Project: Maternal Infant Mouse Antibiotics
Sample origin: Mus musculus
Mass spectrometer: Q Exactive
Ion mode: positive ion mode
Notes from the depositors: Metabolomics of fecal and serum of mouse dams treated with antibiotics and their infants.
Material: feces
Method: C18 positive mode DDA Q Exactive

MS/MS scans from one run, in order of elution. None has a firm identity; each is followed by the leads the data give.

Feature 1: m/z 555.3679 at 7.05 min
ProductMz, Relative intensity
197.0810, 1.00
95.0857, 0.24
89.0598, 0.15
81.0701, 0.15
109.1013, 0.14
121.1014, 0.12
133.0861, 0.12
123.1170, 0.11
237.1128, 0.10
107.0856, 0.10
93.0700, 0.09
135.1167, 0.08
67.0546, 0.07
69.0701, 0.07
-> The ion is C34H51O6+. This scan alone may not settle the call.

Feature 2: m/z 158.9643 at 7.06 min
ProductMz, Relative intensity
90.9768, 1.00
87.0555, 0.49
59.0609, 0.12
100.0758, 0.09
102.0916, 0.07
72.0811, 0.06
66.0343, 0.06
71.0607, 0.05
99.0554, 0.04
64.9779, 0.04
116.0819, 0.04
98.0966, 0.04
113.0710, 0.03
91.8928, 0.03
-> Reads as inorganic or metal-containing ion. This scan alone may not settle the call.

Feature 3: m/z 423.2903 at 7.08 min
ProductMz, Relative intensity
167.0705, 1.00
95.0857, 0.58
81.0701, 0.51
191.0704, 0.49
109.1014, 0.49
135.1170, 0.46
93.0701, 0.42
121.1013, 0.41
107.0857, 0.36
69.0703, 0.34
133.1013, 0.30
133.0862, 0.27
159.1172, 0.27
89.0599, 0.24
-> Small ions: 167.0705 C9H11O3+, 159.1172 C12H15+, 109.1014 C8H13+, 107.0857 C8H11+, 95.0857 C7H11+, 93.0701 C7H9+, 81.0701 C6H9+, 69.0703 C5H9+. Formula: undetermined. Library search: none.

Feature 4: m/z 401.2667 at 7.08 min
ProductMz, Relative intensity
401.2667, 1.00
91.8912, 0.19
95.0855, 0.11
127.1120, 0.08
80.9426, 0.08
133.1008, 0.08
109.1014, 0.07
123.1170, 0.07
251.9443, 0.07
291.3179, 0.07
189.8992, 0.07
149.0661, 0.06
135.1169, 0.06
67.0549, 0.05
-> The ion is C23H38NaO4+. Another ion of the same compound would help confirm this.

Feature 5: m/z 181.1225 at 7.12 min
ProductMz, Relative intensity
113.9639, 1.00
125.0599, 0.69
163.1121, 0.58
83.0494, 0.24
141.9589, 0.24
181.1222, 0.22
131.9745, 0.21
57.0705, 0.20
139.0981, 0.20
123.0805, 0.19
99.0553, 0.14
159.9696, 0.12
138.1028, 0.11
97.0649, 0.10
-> Losses from the precursor: H2O to 163.1121, C4H8 to 125.0599. Fragments: 163.1121 C11H15O+, 125.0599 C7H9O2+, 123.0805 C8H11O+, 97.0649 C6H9O+, 83.0494 C5H7O+, 57.0705 C4H9+. Likely formula C11H16O2 ([M+H]+, ion C11H17O2+).

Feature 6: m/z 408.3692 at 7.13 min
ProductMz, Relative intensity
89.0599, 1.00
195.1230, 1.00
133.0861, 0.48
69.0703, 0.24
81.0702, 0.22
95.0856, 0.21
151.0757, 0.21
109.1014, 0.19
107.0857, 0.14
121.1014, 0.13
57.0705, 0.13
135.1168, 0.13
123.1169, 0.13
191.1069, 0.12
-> [M+NH4]+ of C22H46O5; a weak lead is 2-[2-[2-(2-tetradecoxyethoxy)ethoxy]ethoxy]ethanol, CCCCCCCCCCCCCCOCCOCCOCCOCCO or something close to it. Likely class: Organooxygen compounds. This scan alone may not settle the call.
Candidates for C22H46O5 [M+NH4]+, with the chance of each: 2-[2-[2-(2-tetradecoxyethoxy)ethoxy]ethoxy]ethanol, CCCCCCCCCCCCCCOCCOCCOCCOCCO: 0.59 | none of these: 0.41

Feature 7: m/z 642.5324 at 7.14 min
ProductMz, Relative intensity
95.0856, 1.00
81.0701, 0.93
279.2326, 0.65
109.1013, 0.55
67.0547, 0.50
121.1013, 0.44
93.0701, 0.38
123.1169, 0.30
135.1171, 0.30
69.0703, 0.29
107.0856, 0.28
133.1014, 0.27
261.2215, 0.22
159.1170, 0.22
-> Peaks explained: 279.2326 C18H31O2+, 95.0856 C7H11+, 81.0701 C6H9+. Tentative composition C37H72NO7+.

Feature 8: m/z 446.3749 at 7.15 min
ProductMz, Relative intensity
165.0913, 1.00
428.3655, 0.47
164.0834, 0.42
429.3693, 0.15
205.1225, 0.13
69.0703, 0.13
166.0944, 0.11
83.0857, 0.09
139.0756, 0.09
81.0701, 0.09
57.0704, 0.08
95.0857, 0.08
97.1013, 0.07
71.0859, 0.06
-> Losses from the precursor: H2O to 428.3655. Small ions: 165.0913 C10H13O2+, 139.0756 C8H11O2+, 97.1013 C7H13+, 95.0857 C7H11+, 83.0857 C6H11+, 81.0701 C6H9+, 69.0703 C5H9+, 57.0704 C4H9+. Formula: undetermined. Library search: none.

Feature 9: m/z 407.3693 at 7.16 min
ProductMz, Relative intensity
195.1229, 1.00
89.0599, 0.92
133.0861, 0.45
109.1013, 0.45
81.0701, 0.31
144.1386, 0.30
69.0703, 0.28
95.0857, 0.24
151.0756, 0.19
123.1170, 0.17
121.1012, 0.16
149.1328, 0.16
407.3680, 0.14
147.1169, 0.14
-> Small ions: 151.0756 C9H11O2+, 144.1386 C8H18NO+, 123.1170 C9H15+, 109.1013 C8H13+, 95.0857 C7H11+, 89.0599 C4H9O2+, 81.0701 C6H9+, 69.0703 C5H9+. Often a marker: 89.0599 (polyethylene glycol unit); isomers are possible. Formula: undetermined. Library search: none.

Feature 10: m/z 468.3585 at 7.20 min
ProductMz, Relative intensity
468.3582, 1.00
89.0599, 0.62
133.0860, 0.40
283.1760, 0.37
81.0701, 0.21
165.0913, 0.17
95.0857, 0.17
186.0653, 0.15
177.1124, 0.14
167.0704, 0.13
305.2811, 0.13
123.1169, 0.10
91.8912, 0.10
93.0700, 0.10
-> Small ions: 165.0913 C10H13O2+, 123.1169 C9H15+, 95.0857 C7H11+, 93.0700 C7H9+, 89.0599 C4H9O2+, 81.0701 C6H9+. Often a marker: 89.0599 (polyethylene glycol unit); isomers are possible. Formula: undetermined. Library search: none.

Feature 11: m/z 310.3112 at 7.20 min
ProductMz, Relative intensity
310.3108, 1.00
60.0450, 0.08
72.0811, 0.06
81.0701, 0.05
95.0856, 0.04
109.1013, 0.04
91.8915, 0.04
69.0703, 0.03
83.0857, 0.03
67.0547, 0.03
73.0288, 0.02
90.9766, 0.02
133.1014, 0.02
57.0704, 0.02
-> Fragment formulas: 95.0856 C7H11+, 81.0701 C6H9+, 72.0811 C4H10N+, 60.0450 C2H6NO+. Tentative composition C20H40NO+.

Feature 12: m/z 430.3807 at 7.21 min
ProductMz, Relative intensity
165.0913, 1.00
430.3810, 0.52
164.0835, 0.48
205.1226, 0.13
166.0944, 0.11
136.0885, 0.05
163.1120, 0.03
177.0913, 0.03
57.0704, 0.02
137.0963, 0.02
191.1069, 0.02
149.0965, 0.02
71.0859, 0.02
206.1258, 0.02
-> Small ions: 165.0913 C10H13O2+. Formula: undetermined. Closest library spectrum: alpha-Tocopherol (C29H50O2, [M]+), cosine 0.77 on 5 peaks; too weak to name it.

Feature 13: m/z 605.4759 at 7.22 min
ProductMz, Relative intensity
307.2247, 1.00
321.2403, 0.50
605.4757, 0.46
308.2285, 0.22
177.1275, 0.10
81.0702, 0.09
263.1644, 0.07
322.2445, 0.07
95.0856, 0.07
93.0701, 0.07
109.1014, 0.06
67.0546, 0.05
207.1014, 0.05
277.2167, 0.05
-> Small ions: 109.1014 C8H13+, 95.0856 C7H11+, 93.0701 C7H9+, 81.0702 C6H9+, 67.0546 C5H7+. Candidate ion formulas, none certain: C35H66NaO6+ 0.09. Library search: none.

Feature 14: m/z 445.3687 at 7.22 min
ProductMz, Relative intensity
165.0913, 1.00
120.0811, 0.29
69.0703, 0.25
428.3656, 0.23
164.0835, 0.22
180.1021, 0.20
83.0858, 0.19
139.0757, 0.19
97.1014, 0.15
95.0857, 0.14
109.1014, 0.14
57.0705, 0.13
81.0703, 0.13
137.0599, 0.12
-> Candidate ion formulas, none certain: C29H49O3+ 0.66. If C29H49O3+: fragment formulas: 165.0913 C10H13O2+, 139.0757 C8H11O2+, 97.1014 C7H13+, 95.0857 C7H11+, 83.0858 C6H11+, 69.0703 C5H9+. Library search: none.

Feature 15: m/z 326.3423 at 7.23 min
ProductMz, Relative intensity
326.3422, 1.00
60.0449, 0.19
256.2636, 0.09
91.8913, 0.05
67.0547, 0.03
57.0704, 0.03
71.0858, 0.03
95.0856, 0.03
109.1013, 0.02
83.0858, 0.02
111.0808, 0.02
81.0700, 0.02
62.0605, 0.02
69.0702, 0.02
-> Assigned ions: 256.2636 C16H34NO+, 67.0547 C5H7+, 60.0449 C2H6NO+, 57.0704 C4H9+. [M+H]+ of C21H43NO; probably amylamine-C16:0, CCCCCCCCCCCCCCCC(=O)NCCCCC or a near isomer.
Candidates for C21H43NO [M+H]+, with the chance of each: amylamine-C16:0, CCCCCCCCCCCCCCCC(=O)NCCCCC: 0.07 | N-nonadecylacetamide, CCCCCCCCCCCCCCCCCCCNC(C)=O: 0.04 | none of these: 0.89

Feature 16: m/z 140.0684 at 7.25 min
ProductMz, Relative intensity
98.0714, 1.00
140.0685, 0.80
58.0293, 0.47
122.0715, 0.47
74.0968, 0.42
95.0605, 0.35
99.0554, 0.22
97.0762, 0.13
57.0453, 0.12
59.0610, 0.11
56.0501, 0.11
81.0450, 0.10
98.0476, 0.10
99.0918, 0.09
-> The ion is C5H11NNaO2+. Another ion of the same compound would help confirm this.

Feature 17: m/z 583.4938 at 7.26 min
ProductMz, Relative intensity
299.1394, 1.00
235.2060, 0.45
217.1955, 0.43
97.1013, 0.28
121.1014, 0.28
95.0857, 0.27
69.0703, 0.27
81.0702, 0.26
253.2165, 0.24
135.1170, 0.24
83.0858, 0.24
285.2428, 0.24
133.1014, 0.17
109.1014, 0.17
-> Small ions: 109.1014 C8H13+, 97.1013 C7H13+, 95.0857 C7H11+, 83.0858 C6H11+, 81.0702 C6H9+, 69.0703 C5H9+. Formula: undetermined. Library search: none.

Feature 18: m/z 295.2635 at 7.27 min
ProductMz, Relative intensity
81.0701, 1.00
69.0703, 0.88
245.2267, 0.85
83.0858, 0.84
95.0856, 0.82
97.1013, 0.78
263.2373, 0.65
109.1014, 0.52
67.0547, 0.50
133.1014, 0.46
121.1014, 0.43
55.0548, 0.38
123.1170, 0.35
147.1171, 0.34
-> Losses from the precursor: CH4O to 263.2373. Assigned ions: 245.2267 C18H29+, 81.0701 C6H9+, 69.0703 C5H9+. Tentatively the lipid FA 18:1;O methyl ester (C19H36O3, [M+H-H2O]+).

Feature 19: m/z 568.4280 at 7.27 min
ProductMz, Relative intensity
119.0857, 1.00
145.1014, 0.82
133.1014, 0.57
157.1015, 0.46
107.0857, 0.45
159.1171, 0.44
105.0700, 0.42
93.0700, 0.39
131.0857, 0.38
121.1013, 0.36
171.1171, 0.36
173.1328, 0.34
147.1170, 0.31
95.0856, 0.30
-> Tentative composition C36H59NO2P+. Another ion of the same compound would help confirm this.

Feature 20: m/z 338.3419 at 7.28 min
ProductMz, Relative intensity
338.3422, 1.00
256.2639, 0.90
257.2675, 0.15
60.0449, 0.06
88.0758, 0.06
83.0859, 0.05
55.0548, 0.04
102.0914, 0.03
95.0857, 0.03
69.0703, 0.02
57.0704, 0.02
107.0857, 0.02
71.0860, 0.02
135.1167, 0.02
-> Fragments: 256.2639 C16H34NO+, 88.0758 C4H10NO+, 83.0859 C6H11+, 60.0449 C2H6NO+. [M+H]+ of C22H43NO; probably N-cyclohexylhexadecanamide, CCCCCCCCCCCCCCCC(=O)NC1CCCCC1 or a near isomer. Likely class: Fatty Acyls.
Candidates for C22H43NO [M+H]+, with the chance of each: N-cyclohexylhexadecanamide, CCCCCCCCCCCCCCCC(=O)NC1CCCCC1: 0.73 | none of these: 0.27

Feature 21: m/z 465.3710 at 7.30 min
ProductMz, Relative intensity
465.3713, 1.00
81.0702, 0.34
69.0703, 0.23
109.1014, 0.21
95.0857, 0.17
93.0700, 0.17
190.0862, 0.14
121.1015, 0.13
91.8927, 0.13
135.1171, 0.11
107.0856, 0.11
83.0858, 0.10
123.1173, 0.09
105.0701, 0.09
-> Likely formula C30H50O2 ([M+Na]+, ion C30H50NaO2+). Likely class: Prenol lipids. Another ion of the same compound would help confirm this.

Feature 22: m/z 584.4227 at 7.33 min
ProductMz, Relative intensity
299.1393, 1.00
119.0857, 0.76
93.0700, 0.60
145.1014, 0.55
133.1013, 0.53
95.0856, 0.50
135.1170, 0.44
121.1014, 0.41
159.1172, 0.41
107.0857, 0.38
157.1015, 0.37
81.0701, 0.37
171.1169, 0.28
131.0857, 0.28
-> Small ions: 159.1172 C12H15+, 157.1015 C12H13+, 145.1014 C11H13+, 119.0857 C9H11+, 107.0857 C8H11+, 95.0856 C7H11+, 93.0700 C7H9+, 81.0701 C6H9+. Formula: undetermined. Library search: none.

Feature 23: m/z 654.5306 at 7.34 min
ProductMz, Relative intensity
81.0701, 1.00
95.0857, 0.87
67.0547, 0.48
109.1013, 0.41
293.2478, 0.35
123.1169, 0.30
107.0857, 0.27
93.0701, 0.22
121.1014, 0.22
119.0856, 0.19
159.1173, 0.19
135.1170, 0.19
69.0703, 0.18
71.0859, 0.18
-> Peaks explained: 293.2478 C19H33O2+, 123.1169 C9H15+, 109.1013 C8H13+, 95.0857 C7H11+, 81.0701 C6H9+, 67.0547 C5H7+. Likely formula C38H68O7 ([M+NH4]+, ion C38H72NO7+).

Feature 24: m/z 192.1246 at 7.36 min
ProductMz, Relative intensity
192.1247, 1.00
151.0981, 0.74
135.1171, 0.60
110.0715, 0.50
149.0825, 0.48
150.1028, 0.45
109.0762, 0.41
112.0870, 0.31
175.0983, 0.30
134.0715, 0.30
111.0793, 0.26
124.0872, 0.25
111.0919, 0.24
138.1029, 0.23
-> Losses from the precursor: NH3 to 175.0983. Fragments: 151.0981 C7H11N4+, 150.1028 C8H12N3+, 149.0825 C7H9N4+, 112.0870 C5H10N3+, 110.0715 C5H8N3+, 109.0762 C6H9N2+. Tentative composition C9H14N5+.

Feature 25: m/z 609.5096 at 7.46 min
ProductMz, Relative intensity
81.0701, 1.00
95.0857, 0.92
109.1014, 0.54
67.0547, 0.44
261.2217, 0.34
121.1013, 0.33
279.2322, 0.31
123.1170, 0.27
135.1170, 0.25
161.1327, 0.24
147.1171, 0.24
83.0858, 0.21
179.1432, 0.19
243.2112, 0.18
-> Peaks explained: 95.0857 C7H11+, 81.0701 C6H9+. Tentative composition C37H69O6+.

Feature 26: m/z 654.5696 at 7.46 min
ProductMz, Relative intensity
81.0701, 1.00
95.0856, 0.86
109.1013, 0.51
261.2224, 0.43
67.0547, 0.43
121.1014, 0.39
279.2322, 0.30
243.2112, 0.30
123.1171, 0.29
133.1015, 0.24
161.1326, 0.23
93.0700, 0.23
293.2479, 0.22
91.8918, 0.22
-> Tentative composition C39H76NO6+. This scan alone may not settle the call.

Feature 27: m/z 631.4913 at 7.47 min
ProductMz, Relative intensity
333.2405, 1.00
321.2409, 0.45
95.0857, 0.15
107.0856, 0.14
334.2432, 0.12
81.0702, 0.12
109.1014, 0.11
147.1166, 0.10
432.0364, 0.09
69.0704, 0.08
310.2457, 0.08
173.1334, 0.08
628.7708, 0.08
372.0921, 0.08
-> Tentative composition C37H68NaO6+. This scan alone may not settle the call.

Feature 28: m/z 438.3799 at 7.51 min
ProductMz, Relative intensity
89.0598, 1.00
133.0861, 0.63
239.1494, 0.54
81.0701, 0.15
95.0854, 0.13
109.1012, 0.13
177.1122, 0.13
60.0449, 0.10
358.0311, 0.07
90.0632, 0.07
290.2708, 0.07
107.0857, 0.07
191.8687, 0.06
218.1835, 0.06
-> Assigned ions: 239.1494 C10H23O6+, 109.1012 C8H13+, 107.0857 C8H11+, 95.0854 C7H11+, 81.0701 C6H9+. Likely formula C23H48O6 ([M+NH4]+, ion C23H52NO6+). Likely class: Organooxygen compounds.
Candidates for C23H48O6 [M+NH4]+, with the chance of each: 2-[2-[2-[2-(2-tridecoxyethoxy)ethoxy]ethoxy]ethoxy]ethanol, CCCCCCCCCCCCCOCCOCCOCCOCCOCCO: 0.13 | CCCCCCCCCCCC(C)OCCOCCOCCOCCOCCO (in silico): 0.08 | CCCCCCCC(CCCCC)OCCOCCOCCOCCOCCO: 0.03 | none of these: 0.76

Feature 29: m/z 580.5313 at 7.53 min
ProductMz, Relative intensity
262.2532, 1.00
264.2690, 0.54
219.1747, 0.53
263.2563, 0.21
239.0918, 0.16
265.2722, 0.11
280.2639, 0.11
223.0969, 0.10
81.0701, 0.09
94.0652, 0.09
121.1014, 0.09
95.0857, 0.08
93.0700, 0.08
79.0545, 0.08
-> Likely formula C36H69NO4 ([M+H]+, ion C36H70NO4+). This scan alone may not settle the call.
